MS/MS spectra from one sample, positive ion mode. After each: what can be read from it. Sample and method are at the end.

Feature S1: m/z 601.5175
601.5178 (999, C39H69O4+ precursor), 95.0851 (344, C7H11+), 109.1009 (238, C8H13+), 121.1010 (178, C9H13+), 545.4921 (176, C36H65O3+ (C3H4O lost)), 263.2365 (145, C18H31O+), 135.1166 (145, C10H15+), 123.1166 (142, C9H15+), 527.4813 (114, C36H63O2+ (C3H6O2 lost)), 97.1007 (109, C7H13+), 149.1323 (90, C11H17+), 107.0852 (85, C8H11+), 265.2522 (76, C18H33O+), 137.1324 (75, C10H17+), 93.0695 (73, C7H9+), 163.1479 (64, C12H19+), 245.2260 (57, C18H29+), 161.1322 (55, C12H17+), 111.1166 (55, C8H15+), 151.1480 (52, C11H19+), 133.1009 (52, C10H13+), 247.2416 (50, C18H31+), 147.1166 (49, C11H15+), 175.1479 (46, C13H19+), 119.0853 (37, C9H11+), 339.2888 (35, C21H39O3+), 509.4721 (34, C36H61O+ (C3H8O3 lost)), 165.1631 (29, C12H21+)
What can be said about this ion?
Tentative composition C39H69O4+. RT 1362 s.

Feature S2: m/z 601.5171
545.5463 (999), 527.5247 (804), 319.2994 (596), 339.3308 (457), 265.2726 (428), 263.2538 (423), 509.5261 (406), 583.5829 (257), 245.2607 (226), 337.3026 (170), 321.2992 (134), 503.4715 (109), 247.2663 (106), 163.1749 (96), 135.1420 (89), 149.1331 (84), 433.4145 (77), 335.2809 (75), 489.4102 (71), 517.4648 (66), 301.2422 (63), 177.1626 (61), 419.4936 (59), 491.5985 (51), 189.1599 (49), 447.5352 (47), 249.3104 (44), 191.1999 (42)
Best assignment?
Tentative composition C39H69O4+. This scan alone may not settle the call. RT 1352 s.

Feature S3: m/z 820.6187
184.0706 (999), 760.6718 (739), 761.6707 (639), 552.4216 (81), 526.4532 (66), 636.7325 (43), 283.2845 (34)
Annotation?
Tentative composition C48H87NO7P+. Much of the strong signal is not assigned to this ion. RT 1297 s.

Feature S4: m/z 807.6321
624.5677 (999), 748.5605 (306, C42H80NNaO6P+ (C3H9N lost)), 146.9816 (118, C2H5NaO4P+), 584.5757 (30)
Annotation?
Tentatively the lipid SM 40:2;O2 (C45H89N2O6P, [M+Na]+). RT 1345 s.

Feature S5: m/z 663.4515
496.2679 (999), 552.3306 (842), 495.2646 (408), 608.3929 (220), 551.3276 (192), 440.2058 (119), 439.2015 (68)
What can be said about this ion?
Likely Tris(2,4-di-tert-butylphenyl)phosphate, CC(C)(C)c1ccc(OP(=O)(Oc2ccc(C(C)(C)C)cc2C(C)(C)C)Oc2ccc(C(C)(C)C)cc2C(C)(C)C)c(C(C)(C)C)c1 (C42H63O4P, [M+H]+). Much of the strong signal is not assigned to this ion. RT 1279 s.

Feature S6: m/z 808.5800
625.5150 (999), 146.9815 (656, C2H5NaO4P+), 749.5079 (516, C41H75NaO8P+ (C3H9N lost)), 603.5336 (316), 808.5812 (297, C44H84NNaO8P+ precursor), 184.0731 (88), 465.2367 (33)
Best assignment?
Tentative composition C44H84NNaO8P+. Likely class: Glycerophospholipids. RT 1261 s.

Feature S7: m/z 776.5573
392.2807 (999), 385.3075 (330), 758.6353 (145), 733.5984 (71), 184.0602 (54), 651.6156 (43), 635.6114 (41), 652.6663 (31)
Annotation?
Ion formula C45H79NO7P+; adduct and structure open. This scan alone may not settle the call. RT 1301 s.

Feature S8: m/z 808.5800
625.5150 (999), 749.5078 (622, C41H75NaO8P+ (C3H9N lost)), 146.9816 (564, C2H5NaO4P+), 808.5836 (370, C44H84NNaO8P+ precursor), 603.5333 (299), 184.0730 (137), 465.2355 (34)
What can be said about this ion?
Tentative composition C44H84NNaO8P+. RT 1277 s.

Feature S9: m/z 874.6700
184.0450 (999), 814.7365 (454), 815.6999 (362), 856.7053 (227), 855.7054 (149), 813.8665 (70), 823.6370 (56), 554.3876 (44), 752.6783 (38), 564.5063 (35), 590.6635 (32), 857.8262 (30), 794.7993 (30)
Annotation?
Ion formula C52H93NO7P+; adduct and structure open. This scan alone may not settle the call. RT 1362 s.

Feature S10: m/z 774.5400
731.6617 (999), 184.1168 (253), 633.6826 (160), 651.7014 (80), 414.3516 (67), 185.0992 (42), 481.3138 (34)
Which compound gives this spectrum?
Tentative composition C45H77NO7P+. This scan alone may not settle the call. Much of the strong signal is not assigned to this ion. RT 1315 s.

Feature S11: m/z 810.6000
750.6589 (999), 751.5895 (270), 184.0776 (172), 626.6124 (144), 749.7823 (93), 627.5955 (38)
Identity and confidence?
Tentative composition C46H85NO8P+. This scan alone may not settle the call. Much of the strong signal is not assigned to this ion. RT 1263 s.

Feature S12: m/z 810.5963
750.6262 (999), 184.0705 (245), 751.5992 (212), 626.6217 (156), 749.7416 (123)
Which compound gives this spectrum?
Tentative composition C46H85NO8P+. This scan alone may not settle the call. RT 1255 s.

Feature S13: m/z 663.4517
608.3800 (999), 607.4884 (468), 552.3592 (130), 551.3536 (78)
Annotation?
Ion formula C42H64O4P+; adduct and structure open. This scan alone may not settle the call. Much of the strong signal is not assigned to this ion. RT 1270 s.

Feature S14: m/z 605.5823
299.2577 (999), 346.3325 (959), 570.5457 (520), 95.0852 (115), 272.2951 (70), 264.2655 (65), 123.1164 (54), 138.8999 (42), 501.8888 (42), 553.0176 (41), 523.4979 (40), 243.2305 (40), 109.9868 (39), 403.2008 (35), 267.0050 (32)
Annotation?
Reads as inorganic or metal-containing ion. This scan alone may not settle the call. RT 1363 s.

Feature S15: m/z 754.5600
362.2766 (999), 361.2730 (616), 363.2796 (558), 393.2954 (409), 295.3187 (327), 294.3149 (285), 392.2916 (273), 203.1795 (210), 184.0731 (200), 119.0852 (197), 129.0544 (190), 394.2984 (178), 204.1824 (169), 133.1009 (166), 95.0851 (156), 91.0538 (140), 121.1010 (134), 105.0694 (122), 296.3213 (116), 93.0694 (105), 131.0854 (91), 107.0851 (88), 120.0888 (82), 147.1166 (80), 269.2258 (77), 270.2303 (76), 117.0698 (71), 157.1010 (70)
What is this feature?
Small ions: 157.1010 C12H13+, 147.1166 C11H15+, 133.1009 C10H13+, 131.0854 C10H11+, 129.0544 C6H9O3+, 121.1010 C9H13+, 119.0852 C9H11+, 117.0698 C9H9+, 107.0851 C8H11+, 105.0694 C8H9+, 95.0851 C7H11+, 93.0694 C7H9+, 91.0538 C7H7+. No formula scored well. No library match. RT 1315 s.

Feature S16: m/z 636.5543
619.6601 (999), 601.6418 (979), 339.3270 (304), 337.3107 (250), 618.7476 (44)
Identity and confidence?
Reads as inorganic or metal-containing ion. RT 1359 s.

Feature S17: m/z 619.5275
619.5281 (999, C39H71O5+ precursor), 527.4814 (607, C36H63O2+ (C3H8O3 lost)), 545.4919 (599, C36H65O3+ (C3H6O2 lost)), 601.5179 (432, C39H69O4+ (H2O lost)), 95.0851 (224, C7H11+), 109.1009 (184, C8H13+), 97.1008 (137, C7H13+), 135.1166 (131, C10H15+), 121.1010 (130, C9H13+), 123.1166 (114, C9H15+), 509.4711 (100, C36H61O+ (C3H10O4 lost)), 263.2362 (94, C18H31O+), 337.2732 (94, C21H37O3+), 149.1321 (80, C11H17+), 111.1165 (78, C8H15+), 161.1324 (75, C12H17+), 133.1009 (73, C10H13+), 137.1323 (72, C10H17+), 339.2886 (68, C21H39O3+), 175.1479 (68, C13H19+), 147.1166 (65, C11H15+), 163.1479 (64, C12H19+), 107.0852 (55, C8H11+), 151.1480 (52, C11H19+), 245.2256 (50, C18H29+), 277.2516 (46, C19H33O+), 165.1636 (46, C12H21+), 305.2834 (45, C21H37O+)
Which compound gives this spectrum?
Ion C39H71O5+, likely [M+H]+ of C39H70O5; structure open. RT 1355 s.

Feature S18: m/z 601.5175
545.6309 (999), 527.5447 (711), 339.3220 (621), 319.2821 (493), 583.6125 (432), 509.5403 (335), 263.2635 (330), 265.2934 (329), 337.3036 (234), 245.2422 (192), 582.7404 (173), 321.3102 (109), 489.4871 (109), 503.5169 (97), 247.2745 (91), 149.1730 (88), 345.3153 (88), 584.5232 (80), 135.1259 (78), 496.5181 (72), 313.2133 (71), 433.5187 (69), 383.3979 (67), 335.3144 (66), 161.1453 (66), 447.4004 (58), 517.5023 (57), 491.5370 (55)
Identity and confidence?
Tentative composition C39H69O4+. This scan alone may not settle the call. Much of the strong signal is not assigned to this ion. RT 1362 s.

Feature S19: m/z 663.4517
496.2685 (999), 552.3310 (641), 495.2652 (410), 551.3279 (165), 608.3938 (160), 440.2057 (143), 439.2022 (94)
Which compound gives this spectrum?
Likely Tris(2,4-di-tert-butylphenyl)phosphate, CC(C)(C)c1ccc(OP(=O)(Oc2ccc(C(C)(C)C)cc2C(C)(C)C)Oc2ccc(C(C)(C)C)cc2C(C)(C)C)c(C(C)(C)C)c1 (C42H63O4P, [M+H]+). RT 1270 s.

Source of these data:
MS platform: LTQ Velos ETD
Preparation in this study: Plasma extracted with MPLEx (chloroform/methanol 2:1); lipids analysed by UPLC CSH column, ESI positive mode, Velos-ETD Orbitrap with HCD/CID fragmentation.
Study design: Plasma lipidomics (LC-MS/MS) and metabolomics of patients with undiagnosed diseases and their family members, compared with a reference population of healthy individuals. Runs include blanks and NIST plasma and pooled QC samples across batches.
Sample metadata: run type: pooled QC; method: LC-MS/MS lipidomics, positive mode
Dataset: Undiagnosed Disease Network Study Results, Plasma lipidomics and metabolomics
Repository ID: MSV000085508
